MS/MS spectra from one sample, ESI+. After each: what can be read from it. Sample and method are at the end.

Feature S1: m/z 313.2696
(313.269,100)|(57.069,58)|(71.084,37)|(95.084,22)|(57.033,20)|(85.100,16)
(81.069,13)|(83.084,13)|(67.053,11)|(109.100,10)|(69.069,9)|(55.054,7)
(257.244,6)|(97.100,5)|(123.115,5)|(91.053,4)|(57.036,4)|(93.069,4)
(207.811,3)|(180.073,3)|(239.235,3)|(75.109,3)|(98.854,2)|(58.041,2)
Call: Low-mass fragments fit 93.069 C7H9+, 69.069 C5H9+, 57.069 C4H9+, 57.033 C3H5O+, 55.054 C4H7+. Eluted at 6.6 min.

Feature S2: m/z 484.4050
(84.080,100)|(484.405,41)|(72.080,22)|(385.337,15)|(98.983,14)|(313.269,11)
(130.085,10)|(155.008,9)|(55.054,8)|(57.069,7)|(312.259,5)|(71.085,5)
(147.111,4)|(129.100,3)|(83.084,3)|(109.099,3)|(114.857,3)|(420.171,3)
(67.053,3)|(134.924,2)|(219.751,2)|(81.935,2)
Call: Low-mass fragments fit 72.080 C4H10N+, 57.069 C4H9+, 55.054 C4H7+. Eluted at 6.8 min.

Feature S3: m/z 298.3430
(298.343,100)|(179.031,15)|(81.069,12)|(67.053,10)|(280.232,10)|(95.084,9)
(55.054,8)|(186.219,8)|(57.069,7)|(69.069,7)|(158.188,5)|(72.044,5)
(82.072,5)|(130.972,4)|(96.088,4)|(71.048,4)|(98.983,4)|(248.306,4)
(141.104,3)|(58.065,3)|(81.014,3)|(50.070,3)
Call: Low-mass fragments fit 72.044 C3H6NO+, 69.069 C5H9+, 67.053 C5H7+, 58.065 C3H8N+, 57.069 C4H9+, 55.054 C4H7+. Eluted at 6.8 min.

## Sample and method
Organism or sample type: Mus musculus
Acquired on: Q Exactive
Sample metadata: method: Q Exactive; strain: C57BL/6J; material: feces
Study: Hyperglycemic Gut Antibiotic Resilience
Tags: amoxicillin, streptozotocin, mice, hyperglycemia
